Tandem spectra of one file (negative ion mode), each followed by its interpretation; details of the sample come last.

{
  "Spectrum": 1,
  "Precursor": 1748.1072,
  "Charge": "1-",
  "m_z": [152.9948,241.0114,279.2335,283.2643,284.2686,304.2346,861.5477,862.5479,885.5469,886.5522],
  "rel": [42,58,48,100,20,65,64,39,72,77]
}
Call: Best ion formula, uncertain: C92H165O26P2-. Another ion of the same compound would help confirm this. Some main peaks are unassigned, so the spectrum may be mixed. Observed at 268 s. Collision energy 30.

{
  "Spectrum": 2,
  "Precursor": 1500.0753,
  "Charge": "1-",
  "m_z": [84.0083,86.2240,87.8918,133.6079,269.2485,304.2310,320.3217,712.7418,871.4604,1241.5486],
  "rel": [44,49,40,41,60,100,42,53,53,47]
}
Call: Ion formula C80H157O20P2-; adduct and structure open. Another ion of the same compound would help confirm this. Some main peaks are unassigned, so the spectrum may be mixed. Observed at 301 s. Collision energy 30.

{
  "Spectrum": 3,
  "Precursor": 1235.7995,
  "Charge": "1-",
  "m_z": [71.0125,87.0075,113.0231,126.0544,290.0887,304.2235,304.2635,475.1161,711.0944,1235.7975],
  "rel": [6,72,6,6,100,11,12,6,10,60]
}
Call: Best ion formula, uncertain: C63H115N2O21-. Class: Sphingolipids. Observed at 315 s. Collision energy 30.
Assigned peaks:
  m/z 1235.7975 precursor
  m/z 304.2635 C20H34NO-
  m/z 290.0887 C11H16NO8-

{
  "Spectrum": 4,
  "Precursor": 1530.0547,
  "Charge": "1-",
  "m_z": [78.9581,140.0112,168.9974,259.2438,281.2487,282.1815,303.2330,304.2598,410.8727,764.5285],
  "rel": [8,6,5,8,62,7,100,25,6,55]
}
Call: [2M-H]- of PE 38:5, C43H76NO8P. Another ion of the same compound would help confirm this. Observed at 303 s. Collision energy 30.
Assigned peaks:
  m/z 303.2330 C20H31O2-
  m/z 281.2487 C18H33O2-
  m/z 259.2438 C19H31-
  m/z 140.0112 C2H7NO4P-
  m/z 78.9581 O3P-

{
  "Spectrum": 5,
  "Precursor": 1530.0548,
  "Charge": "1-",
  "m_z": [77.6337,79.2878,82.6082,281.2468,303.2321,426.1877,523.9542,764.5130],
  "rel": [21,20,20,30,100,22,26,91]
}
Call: Ion formula C86H151N2O16P2-; adduct and structure open. Another ion of the same compound would help confirm this. Some main peaks are unassigned, so the spectrum may be mixed. Observed at 300 s. Collision energy 30.

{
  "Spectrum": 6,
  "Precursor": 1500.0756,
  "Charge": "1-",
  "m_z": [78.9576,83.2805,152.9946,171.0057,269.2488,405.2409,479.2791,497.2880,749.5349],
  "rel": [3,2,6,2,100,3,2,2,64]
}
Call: Ion formula C80H157O20P2-; adduct and structure open. Class: Glycerophospholipids. Another ion of the same compound would help confirm this. Observed at 299 s. Collision energy 30.
Assigned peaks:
  m/z 269.2488 C17H33O2-

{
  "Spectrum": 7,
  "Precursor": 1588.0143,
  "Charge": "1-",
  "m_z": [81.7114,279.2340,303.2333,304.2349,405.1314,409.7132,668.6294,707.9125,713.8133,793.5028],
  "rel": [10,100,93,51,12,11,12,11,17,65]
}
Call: Best ion formula, uncertain: C88H149O20P2-. Another ion of the same compound would help confirm this. Observed at 215 s. Collision energy 30.
Assigned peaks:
  m/z 405.1314 C17H26O9P-
  m/z 303.2333 C20H31O2-
  m/z 279.2340 C18H31O2-

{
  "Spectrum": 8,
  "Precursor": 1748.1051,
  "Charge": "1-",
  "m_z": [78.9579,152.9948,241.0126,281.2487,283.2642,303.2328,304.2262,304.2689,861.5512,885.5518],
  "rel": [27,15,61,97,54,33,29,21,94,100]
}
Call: Best ion formula, uncertain: C92H165O26P2-. Another ion of the same compound would help confirm this. Observed at 264 s. Collision energy 30.
Assigned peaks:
  m/z 303.2328 C20H31O2-
  m/z 283.2642 C18H35O2-
  m/z 281.2487 C18H33O2-
  m/z 241.0126 C6H10O8P-
  m/z 152.9948 C3H6O5P-

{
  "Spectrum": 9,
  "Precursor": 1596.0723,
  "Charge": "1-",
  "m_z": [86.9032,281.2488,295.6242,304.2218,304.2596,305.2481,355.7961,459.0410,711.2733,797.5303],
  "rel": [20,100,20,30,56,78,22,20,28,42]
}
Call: Ion formula C88H157O20P2-; adduct and structure open. Another ion of the same compound would help confirm this. Observed at 241 s. Collision energy 30.

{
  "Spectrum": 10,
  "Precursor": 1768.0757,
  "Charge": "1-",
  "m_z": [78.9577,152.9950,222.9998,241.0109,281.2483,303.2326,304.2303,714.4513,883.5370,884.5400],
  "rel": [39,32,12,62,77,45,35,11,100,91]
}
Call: Best ion formula, uncertain: C94H161O26P2-. Another ion of the same compound would help confirm this. Observed at 240 s. Collision energy 30.

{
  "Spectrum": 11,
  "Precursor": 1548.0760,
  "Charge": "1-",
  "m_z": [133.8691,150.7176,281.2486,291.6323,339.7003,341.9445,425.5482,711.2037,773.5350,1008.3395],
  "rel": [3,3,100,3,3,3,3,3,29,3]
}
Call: Best ion formula, uncertain: C84H157O20P2-. Class: Glycerophospholipids. Another ion of the same compound would help confirm this. Observed at 254 s. Collision energy 30.
Assigned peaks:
  m/z 281.2486 C18H33O2-

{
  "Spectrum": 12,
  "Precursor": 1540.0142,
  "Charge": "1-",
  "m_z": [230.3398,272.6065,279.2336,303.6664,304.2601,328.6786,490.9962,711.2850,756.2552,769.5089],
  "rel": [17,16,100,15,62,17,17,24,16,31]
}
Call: Best ion formula, uncertain: C84H149O20P2-. Another ion of the same compound would help confirm this. Observed at 219 s. Collision energy 30.

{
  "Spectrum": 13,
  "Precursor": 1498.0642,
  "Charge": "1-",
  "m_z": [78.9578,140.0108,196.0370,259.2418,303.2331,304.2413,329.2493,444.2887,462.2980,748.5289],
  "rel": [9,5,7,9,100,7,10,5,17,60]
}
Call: Best ion formula, uncertain: C86H151N2O14P2-. Another ion of the same compound would help confirm this. Observed at 317 s. Collision energy 30.
Assigned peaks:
  m/z 462.2980 C23H45NO6P-
  m/z 303.2331 C20H31O2-
  m/z 259.2418 C19H31-
  m/z 196.0370 C5H11NO5P-
  m/z 140.0108 C2H7NO4P-

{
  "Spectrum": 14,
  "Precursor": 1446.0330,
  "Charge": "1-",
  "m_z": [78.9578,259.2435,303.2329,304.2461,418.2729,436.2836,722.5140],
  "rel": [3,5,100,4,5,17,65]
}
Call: Best ion formula, uncertain: C82H147N2O14P2-. Another ion of the same compound would help confirm this. Observed at 314 s. Collision energy 30.
Assigned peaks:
  m/z 418.2729 C21H41NO5P-
  m/z 303.2329 C20H31O2-
  m/z 259.2435 C19H31-

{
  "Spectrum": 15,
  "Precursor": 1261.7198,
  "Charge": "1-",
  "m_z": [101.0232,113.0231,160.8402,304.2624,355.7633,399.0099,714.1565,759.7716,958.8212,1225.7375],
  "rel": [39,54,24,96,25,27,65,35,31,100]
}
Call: [M+Cl]- of C60H110N2O23; a weak lead is GA1 d18:1/16:0, CCCCCCCCCCCCCC=CC(O)C(COC1OC(CO)C(OC2OC(CO)C(OC3OC(CO)C(O)C(OC4OC(CO)C(O)C(O)C4O)C3NC(C)=O)C(O)C2O)C(O)C1O)NC(=O)CCCCCCCCCCCCCCC or something close to it. Class: Sphingolipids. Another ion of the same compound would help confirm this. Observed at 261 s. Collision energy 30.
Assigned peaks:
  m/z 1225.7375 C60H109N2O23- (HCl lost)

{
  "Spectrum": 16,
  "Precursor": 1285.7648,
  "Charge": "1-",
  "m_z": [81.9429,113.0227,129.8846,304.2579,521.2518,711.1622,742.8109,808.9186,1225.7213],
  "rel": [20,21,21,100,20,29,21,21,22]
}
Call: Best ion formula, uncertain: C62H113N2O25-. Another ion of the same compound would help confirm this. Some main peaks are unassigned, so the spectrum may be mixed. Observed at 261 s. Collision energy 30.

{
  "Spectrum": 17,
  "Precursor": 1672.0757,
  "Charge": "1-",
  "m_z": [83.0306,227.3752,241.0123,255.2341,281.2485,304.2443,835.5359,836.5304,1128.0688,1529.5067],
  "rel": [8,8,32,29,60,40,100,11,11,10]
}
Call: Best ion formula, uncertain: C86H161O26P2-. Class: Glycerophospholipids. Another ion of the same compound would help confirm this. Observed at 261 s. Collision energy 30.
Assigned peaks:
  m/z 281.2485 C18H33O2-
  m/z 255.2341 C16H31O2-
  m/z 241.0123 C6H10O8P-

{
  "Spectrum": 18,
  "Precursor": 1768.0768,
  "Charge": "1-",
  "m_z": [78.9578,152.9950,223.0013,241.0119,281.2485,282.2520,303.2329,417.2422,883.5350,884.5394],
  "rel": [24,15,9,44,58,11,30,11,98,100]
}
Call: Ion formula C94H161O26P2-; adduct and structure open. Another ion of the same compound would help confirm this. Some main peaks are unassigned, so the spectrum may be mixed. Observed at 242 s. Collision energy 30.

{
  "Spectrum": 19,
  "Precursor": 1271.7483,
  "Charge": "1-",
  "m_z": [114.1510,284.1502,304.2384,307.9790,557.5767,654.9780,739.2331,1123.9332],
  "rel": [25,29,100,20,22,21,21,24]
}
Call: Ion formula C61H111N2O25-; adduct and structure open. Another ion of the same compound would help confirm this. Observed at 262 s. Collision energy 30.

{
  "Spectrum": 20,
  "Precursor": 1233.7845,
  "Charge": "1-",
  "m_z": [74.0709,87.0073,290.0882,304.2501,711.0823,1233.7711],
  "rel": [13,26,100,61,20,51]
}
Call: [M-H]- of C63H114N2O21; a weak lead is GM3 d20:1/20:1, CCCCCCCCC=CCCCCCCCCCC(=O)NC(COC1OC(CO)C(OC2OC(CO)C(O)C(OC3(C(=O)O)CC(O)C(NC(C)=O)C(C(O)C(O)CO)O3)C2O)C(O)C1O)C(O)C=CCCCCCCCCCCCCCCC or something close to it. Class: Sphingolipids. Observed at 283 s. Collision energy 30.
Structure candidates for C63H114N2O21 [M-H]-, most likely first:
  GM3 d20:1/20:1, CCCCCCCCC=CCCCCCCCCCC(=O)NC(COC1OC(CO)C(OC2OC(CO)C(O)C(OC3(C(=O)O)CC(O)C(NC(C)=O)C(C(O)C(O)CO)O3)C2O)C(O)C1O)C(O)C=CCCCCCCCCCCCCCCC: 0.12
  GM3 d18:1/22:1, CCCCCCCCC=CCCCCCCCCCCCC(=O)NC(COC1OC(CO)C(OC2OC(CO)C(O)C(OC3(C(=O)O)CC(O)C(NC(C)=O)C(C(O)C(O)CO)O3)C2O)C(O)C1O)C(O)C=CCCCCCCCCCCCCC: 0.12
  something else: 0.76
Assigned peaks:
  m/z 1233.7711 precursor
  m/z 304.2501 C16H34NO4-
  m/z 290.0882 C11H16NO8-

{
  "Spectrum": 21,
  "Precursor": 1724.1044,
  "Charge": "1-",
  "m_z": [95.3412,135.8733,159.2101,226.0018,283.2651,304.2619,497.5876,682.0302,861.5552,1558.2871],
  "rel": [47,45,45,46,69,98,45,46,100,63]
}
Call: Ion formula C90H165O26P2-; adduct and structure open. Another ion of the same compound would help confirm this. Some main peaks are unassigned, so the spectrum may be mixed. Observed at 269 s. Collision energy 30.

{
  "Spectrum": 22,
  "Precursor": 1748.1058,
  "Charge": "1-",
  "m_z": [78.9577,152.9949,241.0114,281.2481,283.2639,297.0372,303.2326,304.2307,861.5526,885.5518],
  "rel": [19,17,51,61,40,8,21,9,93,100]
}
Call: Best ion formula, uncertain: C92H165O26P2-. Another ion of the same compound would help confirm this. Observed at 266 s. Collision energy 30.

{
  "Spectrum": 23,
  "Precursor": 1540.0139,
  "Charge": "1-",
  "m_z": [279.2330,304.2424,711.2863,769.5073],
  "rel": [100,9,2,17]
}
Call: Best ion formula, uncertain: C84H149O20P2-. Observed at 217 s. Collision energy 30.
Assigned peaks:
  m/z 279.2330 C18H31O2-

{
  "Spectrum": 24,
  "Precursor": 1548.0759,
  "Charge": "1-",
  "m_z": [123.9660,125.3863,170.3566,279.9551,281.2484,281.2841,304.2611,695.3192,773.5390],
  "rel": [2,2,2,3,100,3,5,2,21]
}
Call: Best ion formula, uncertain: C84H157O20P2-. Observed at 252 s. Collision energy 30.
Assigned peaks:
  m/z 281.2484 C18H33O2-

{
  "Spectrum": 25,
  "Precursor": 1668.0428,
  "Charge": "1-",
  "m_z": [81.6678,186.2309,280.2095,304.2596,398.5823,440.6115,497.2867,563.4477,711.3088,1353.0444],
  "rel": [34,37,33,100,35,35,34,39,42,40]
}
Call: Best ion formula, uncertain: C86H157O26P2-. Another ion of the same compound would help confirm this. Some main peaks are unassigned, so the spectrum may be mixed. Observed at 241 s. Collision energy 30.

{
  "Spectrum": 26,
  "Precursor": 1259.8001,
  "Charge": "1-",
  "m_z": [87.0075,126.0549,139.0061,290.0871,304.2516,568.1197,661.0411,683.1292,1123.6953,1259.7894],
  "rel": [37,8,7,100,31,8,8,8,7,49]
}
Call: Best ion formula, uncertain: C65H115N2O21-. Observed at 288 s. Collision energy 30.
Assigned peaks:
  m/z 1259.7894 precursor
  m/z 1123.6953 C57H103O21-
  m/z 304.2516 C19H32N2O-•
  m/z 290.0871 C11H16NO8-

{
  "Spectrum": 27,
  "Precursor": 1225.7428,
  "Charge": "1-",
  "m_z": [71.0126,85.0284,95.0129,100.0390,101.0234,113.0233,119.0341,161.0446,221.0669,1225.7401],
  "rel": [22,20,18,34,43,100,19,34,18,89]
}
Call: Ion formula C60H109N2O23-; adduct and structure open. Observed at 262 s. Collision energy 30.

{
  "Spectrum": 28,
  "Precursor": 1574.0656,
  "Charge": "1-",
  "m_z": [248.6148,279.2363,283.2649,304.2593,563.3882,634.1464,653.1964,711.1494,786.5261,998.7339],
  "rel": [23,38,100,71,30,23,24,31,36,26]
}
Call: Best ion formula, uncertain: C84H155N2O20P2-. Another ion of the same compound would help confirm this. Observed at 273 s. Collision energy 30.

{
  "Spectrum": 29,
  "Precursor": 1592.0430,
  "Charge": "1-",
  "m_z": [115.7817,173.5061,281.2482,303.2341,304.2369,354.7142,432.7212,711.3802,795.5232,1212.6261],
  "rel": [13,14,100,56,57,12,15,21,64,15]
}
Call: Best ion formula, uncertain: C88H153O20P2-. Another ion of the same compound would help confirm this. Some main peaks are unassigned, so the spectrum may be mixed. Observed at 231 s. Collision energy 30.

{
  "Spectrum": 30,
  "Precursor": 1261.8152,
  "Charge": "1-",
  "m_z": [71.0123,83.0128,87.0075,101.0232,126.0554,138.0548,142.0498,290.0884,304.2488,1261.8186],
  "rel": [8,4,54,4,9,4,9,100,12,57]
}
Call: Ion C65H117N2O21-, likely [M-H]- of C65H118N2O21; structure open. Observed at 314 s. Collision energy 30.
Structure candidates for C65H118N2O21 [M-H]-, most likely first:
  GM3 d18:1/24:1, CCCCCCCCC=CCCCCCCCCCCCCCC(=O)NC(COC1OC(CO)C(OC2OC(CO)C(O)C(OC3(C(=O)O)CC(O)C(NC(C)=O)C(C(O)C(O)CO)O3)C2O)C(O)C1O)C(O)C=CCCCCCCCCCCCCC: 0.18
  GM3 d20:1/22:1, CCCCCCCCC=CCCCCCCCCCCCC(=O)NC(COC1OC(CO)C(OC2OC(CO)C(O)C(OC3(C(=O)O)CC(O)C(NC(C)=O)C(C(O)C(O)CO)O3)C2O)C(O)C1O)C(O)C=CCCCCCCCCCCCCCCC: 0.12
  CCCCCCC=CCCCCCCCCCC(=O)NC(COC1OC(CO)C(OC2OC(CO)C(O)C(OC3(C(=O)O)CC(O)C(NC(C)=O)C(C(O)C(O)CO)O3)C2O)C(O)C1O)C(O)C=CCCCCCCCCCCCCCCCCCCC: 0.04
  something else: 0.66
Assigned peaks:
  m/z 1261.8186 precursor
  m/z 304.2488 C16H34NO4-
  m/z 290.0884 C11H16NO8-
  m/z 126.0554 C6H8NO2-

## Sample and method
Sample origin: Homo sapiens
Acquired on: Thermo Q Exactive HF hybrid Orbitrap
Preparation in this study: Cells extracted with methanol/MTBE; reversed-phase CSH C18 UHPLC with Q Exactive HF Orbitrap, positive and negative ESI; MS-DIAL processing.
Genotype: wild type
Material: iPSC-derived cardiomyocytes
Time: 12 days
Treatment: fatty acid supplementation
Mass range: highmz
Method: reversed phase C18, negative mode
Project: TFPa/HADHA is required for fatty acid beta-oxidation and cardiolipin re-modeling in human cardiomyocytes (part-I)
